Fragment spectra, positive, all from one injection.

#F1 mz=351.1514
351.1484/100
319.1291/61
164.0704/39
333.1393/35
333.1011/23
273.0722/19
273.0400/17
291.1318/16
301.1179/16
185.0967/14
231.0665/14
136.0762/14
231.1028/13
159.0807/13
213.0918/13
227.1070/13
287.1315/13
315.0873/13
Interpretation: Mass differences fit C2H4O2 to 291.1318. RT = 191 s

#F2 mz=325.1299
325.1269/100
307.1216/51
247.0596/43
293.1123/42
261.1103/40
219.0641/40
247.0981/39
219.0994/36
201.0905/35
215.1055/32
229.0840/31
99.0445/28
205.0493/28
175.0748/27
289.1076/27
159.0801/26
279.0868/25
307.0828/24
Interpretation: Likely calcium adduct ion: CaC13H26O5Na+. Estimated probability 0.57. RT = 191 s

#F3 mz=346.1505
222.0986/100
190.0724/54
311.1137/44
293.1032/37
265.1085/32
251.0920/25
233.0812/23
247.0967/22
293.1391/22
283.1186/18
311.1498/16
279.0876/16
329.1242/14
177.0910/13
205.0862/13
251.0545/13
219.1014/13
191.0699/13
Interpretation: Best ion formula, uncertain: C15H24NO8+. This ion alone may not settle the call. Estimated probability 0.87. RT = 192 s.
Annotated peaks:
  329.1242 C15H21O8+
  311.1137 C15H19O7+
  293.1032 C15H17O6+
  283.1186 C14H19O6+
  279.0876 C14H15O6+
  265.1085 C14H17O5+
  251.0920 C13H15O5+
  251.0545 C12H11O6+
  247.0967 C14H15O4+
  233.0812 C13H13O4+
  222.0986 C8H16NO6+
  219.1014 C13H15O3+
  205.0862 C12H13O3+
  190.0724 C7H12NO5+
  177.0910 C11H13O2+

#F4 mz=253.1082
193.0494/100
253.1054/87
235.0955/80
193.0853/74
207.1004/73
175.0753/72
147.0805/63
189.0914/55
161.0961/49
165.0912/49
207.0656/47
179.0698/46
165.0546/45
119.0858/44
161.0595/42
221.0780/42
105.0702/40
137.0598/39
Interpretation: Small ions: 119.0858 C9H11+, 105.0702 C8H9+. RT = 193 s

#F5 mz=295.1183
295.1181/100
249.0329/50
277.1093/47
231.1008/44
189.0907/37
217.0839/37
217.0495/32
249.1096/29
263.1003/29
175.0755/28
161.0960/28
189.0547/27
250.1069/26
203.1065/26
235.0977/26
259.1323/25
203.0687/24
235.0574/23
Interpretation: Ion C15H19O6+, likely [M+H]+ of C15H18O6; structure open. A better scan would help confirm this. Estimated probability 0.72. RT = 194 s.
Annotated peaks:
  295.1181 C15H19O6+ (precursor)
  277.1093 C15H17O5+
  235.0977 C13H15O4+
  217.0495 C12H9O4+
  203.1065 C13H15O2+
  189.0907 C12H13O2+
  189.0547 C11H9O3+
  175.0755 C11H11O2+
  161.0960 C11H13O+

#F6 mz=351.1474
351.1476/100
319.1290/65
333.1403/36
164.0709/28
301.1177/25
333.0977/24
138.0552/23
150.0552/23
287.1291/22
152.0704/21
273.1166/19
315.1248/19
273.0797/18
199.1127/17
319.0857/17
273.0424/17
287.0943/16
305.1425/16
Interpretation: Mass differences fit CH2O2 to 305.1425. RT = 196 s

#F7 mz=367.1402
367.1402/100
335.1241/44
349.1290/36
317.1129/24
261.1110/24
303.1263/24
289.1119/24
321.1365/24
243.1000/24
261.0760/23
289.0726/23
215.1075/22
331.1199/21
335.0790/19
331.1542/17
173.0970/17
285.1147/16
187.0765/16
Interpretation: Ion C18H23O8+, likely [M+H]+ of C18H22O8; structure open. Estimated probability 0.92. RT = 198 s.
Annotated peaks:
  367.1402 C18H23O8+ (precursor)
  349.1290 C18H21O7+
  331.1199 C18H19O6+
  289.0726 C15H13O6+
  285.1147 C17H17O4+
  261.0760 C14H13O5+
  215.1075 C14H15O2+
  187.0765 C12H11O2+
  173.0970 C12H13O+

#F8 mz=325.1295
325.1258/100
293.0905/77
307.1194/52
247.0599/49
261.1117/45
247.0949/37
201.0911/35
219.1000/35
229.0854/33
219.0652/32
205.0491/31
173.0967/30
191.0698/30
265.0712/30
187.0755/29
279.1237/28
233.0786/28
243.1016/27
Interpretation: Mass differences fit H2O to 307.1194, CH2O2 to 279.1237. RT = 199 s

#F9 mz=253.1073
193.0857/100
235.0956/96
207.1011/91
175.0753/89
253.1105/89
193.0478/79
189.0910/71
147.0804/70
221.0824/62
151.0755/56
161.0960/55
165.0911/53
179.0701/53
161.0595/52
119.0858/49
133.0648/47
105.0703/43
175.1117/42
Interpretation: Mass differences fit CH4O to 221.0824, CH2O2 + H2O to 189.0910. Small ions: 119.0858 C9H11+, 105.0703 C8H9+. RT = 199 s

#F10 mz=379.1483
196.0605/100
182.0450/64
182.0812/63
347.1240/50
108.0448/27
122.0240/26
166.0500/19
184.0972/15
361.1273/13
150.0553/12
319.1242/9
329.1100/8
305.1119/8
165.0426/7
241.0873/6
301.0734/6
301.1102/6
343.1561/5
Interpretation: Ion C18H23N2O7+, likely [M+H]+ of C18H22N2O7; structure open. Estimated probability 0.77. RT = 202 s.
Annotated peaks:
  347.1240 C17H19N2O6+
  301.0734 C16H13O6+
  241.0873 C15H13O3+
  196.0605 C9H10NO4+
  184.0972 C9H14NO3+
  182.0812 C9H12NO3+
  182.0450 C8H8NO4+
  166.0500 C8H8NO3+
  150.0553 C8H8NO2+
  122.0240 C6H4NO2+
  108.0448 C6H6NO+

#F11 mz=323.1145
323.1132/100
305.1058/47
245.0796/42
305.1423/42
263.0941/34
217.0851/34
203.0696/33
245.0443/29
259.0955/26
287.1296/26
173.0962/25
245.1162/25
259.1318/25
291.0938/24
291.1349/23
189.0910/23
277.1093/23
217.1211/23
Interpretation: Best ion formula, uncertain: C16H19O7+. A better scan would help confirm this. RT = 204 s

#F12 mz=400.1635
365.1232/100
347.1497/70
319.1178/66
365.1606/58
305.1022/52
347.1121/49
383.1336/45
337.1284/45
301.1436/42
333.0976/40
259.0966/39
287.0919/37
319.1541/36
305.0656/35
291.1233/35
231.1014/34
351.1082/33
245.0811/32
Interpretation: Unknown. RT = 204 s

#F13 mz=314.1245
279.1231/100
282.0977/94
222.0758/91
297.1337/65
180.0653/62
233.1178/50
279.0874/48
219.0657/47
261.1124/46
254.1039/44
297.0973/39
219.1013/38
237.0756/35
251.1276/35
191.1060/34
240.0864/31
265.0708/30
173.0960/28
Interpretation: Mass differences fit H2O + NH3 to 279.0874, C2H4O2 to 254.1039. RT = 206 s

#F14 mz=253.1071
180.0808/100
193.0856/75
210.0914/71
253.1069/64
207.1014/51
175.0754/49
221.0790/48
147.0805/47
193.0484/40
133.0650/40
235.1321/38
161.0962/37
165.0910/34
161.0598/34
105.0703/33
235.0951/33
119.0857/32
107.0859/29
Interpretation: The ion is C13H17O5+. Estimated probability 0.98. RT = 206 s.
Candidates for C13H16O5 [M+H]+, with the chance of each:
  5-(4-methoxy-6-oxopyran-2-yl)-3-methylhex-4-enoic acid, COc1cc(C(C)=CC(C)CC(=O)O)oc(=O)c1 (14%)
  other (86%)
Annotated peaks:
  253.1069 C13H17O5+ (precursor)
  207.1014 C12H15O3+
  193.0856 C11H13O3+
  175.0754 C11H11O2+
  165.0910 C10H13O2+
  161.0962 C11H13O+
  161.0598 C10H9O2+
  147.0805 C10H11O+
  133.0650 C9H9O+
  119.0857 C9H11+
  107.0859 C8H11+
  105.0703 C8H9+

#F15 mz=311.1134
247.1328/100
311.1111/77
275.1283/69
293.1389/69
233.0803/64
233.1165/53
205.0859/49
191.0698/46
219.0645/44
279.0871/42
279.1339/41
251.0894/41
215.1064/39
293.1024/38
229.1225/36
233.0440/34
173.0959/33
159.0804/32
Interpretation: Mass differences fit CH4O to 279.0871. RT = 206 s

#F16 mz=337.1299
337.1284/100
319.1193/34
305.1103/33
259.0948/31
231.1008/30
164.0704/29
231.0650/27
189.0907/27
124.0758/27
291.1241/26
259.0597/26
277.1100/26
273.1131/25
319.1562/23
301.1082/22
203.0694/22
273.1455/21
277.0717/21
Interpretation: Best ion formula, uncertain: C17H21O7+. Estimated probability 0.62. RT = 208 s.
Annotated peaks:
  337.1284 C17H21O7+ (precursor)
  319.1193 C17H19O6+
  301.1082 C17H17O5+
  291.1241 C16H19O5+
  277.0717 C14H13O6+
  273.1131 C16H17O4+
  259.0597 C14H11O5+
  231.0650 C13H11O4+
  189.0907 C12H13O2+

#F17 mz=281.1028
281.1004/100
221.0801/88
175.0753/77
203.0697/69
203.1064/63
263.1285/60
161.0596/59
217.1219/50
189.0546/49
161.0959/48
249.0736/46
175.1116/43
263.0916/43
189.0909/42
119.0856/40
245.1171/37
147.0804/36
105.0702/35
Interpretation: Mass differences fit C6H8O6 to 105.0702. Small ions: 119.0856 C9H11+, 105.0702 C8H9+. RT = 208 s

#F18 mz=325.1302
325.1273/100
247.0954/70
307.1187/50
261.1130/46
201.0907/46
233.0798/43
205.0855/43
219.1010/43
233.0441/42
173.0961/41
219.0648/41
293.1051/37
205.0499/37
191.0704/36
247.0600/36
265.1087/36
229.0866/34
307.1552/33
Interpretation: Ion C16H21O7+, likely [M+H]+ of C16H20O7; structure open. Estimated probability 0.83. RT = 210 s.
Annotated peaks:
  325.1273 C16H21O7+ (precursor)
  307.1187 C16H19O6+
  265.1087 C14H17O5+
  261.1130 C15H17O4+
  247.0600 C13H11O5+
  229.0866 C14H13O3+
  219.1010 C13H15O3+
  219.0648 C12H11O4+
  205.0855 C12H13O3+
  205.0499 C11H9O4+
  201.0907 C13H13O2+
  191.0704 C11H11O3+
  173.0961 C12H13O+

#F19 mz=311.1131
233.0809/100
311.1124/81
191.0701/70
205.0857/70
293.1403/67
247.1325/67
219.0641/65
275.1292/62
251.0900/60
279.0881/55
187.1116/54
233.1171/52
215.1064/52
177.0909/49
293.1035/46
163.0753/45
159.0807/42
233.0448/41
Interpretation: Best ion formula, uncertain: C15H19O7+. This ion alone may not settle the call. Estimated probability 0.69. RT = 211 s.
Annotated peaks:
  311.1124 C15H19O7+ (precursor)
  293.1035 C15H17O6+
  279.0881 C14H15O6+
  233.1171 C14H17O3+
  233.0809 C13H13O4+
  233.0448 C12H9O5+
  215.1064 C14H15O2+
  205.0857 C12H13O3+
  191.0701 C11H11O3+
  187.1116 C13H15O+
  177.0909 C11H13O2+
  163.0753 C10H11O2+
  159.0807 C11H11O+

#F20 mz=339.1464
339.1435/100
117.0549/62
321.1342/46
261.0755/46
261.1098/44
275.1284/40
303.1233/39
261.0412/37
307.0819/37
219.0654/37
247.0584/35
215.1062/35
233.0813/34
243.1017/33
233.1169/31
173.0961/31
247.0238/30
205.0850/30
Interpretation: Reads as metal adduct ion. Estimated probability 0.52. RT = 213 s

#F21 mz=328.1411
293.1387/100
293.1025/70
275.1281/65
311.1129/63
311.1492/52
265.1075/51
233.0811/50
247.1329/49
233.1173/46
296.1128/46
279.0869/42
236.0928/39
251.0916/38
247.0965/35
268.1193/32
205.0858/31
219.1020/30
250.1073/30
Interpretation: Best ion formula, uncertain: C15H22NO7+. Estimated probability 0.79. RT = 213 s.
Annotated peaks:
  311.1129 C15H19O7+
  296.1128 C14H18NO6+
  293.1025 C15H17O6+
  279.0869 C14H15O6+
  268.1193 C13H18NO5+
  265.1075 C14H17O5+
  251.0916 C13H15O5+
  250.1073 C13H16NO4+
  247.0965 C14H15O4+
  236.0928 C12H14NO4+
  233.1173 C14H17O3+
  233.0811 C13H13O4+
  219.1020 C13H15O3+
  205.0858 C12H13O3+

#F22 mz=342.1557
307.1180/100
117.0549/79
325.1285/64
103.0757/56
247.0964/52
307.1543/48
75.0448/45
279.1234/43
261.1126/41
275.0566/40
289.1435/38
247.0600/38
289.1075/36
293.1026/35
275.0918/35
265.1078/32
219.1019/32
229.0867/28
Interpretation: Best ion formula, uncertain: C16H24NO7+. Estimated probability 0.60. RT = 214 s.
Annotated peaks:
  325.1285 C16H21O7+
  307.1180 C16H19O6+
  293.1026 C15H17O6+
  289.1075 C16H17O5+
  279.1234 C15H19O5+
  275.0918 C15H15O5+
  265.1078 C14H17O5+
  261.1126 C15H17O4+
  247.0964 C14H15O4+
  247.0600 C13H11O5+
  229.0867 C14H13O3+
  219.1019 C13H15O3+
  117.0549 C5H9O3+
  103.0757 C5H11O2+
  75.0448 C3H7O2+

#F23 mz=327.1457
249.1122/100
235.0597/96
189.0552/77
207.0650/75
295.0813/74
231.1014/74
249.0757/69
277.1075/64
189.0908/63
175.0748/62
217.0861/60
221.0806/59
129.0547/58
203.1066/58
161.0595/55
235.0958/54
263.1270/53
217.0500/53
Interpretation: Likely calcium adduct ion: CaC13H28O5Na+. Estimated probability 0.71. RT = 216 s

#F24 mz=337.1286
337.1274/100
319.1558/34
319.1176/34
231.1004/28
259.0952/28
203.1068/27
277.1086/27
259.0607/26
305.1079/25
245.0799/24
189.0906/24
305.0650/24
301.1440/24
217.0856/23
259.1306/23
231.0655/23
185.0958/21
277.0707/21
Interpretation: Best ion formula, uncertain: C17H21O7+. Estimated probability 0.81. RT = 216 s.
Annotated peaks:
  337.1274 C17H21O7+ (precursor)
  319.1176 C17H19O6+
  277.1086 C15H17O5+
  277.0707 C14H13O6+
  259.0607 C14H11O5+
  231.0655 C13H11O4+
  217.0856 C13H13O3+
  203.1068 C13H15O2+
  189.0906 C12H13O2+
  185.0958 C13H13O+

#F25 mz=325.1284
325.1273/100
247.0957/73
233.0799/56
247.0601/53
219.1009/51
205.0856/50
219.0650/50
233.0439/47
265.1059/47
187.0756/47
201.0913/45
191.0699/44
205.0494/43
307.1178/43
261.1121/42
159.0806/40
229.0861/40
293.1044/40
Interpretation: Reads as metal adduct ion. Estimated probability 0.54. RT = 217 s

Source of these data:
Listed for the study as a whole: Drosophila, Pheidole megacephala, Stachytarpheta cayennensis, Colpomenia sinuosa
Acquired on: Q Exactive
Method: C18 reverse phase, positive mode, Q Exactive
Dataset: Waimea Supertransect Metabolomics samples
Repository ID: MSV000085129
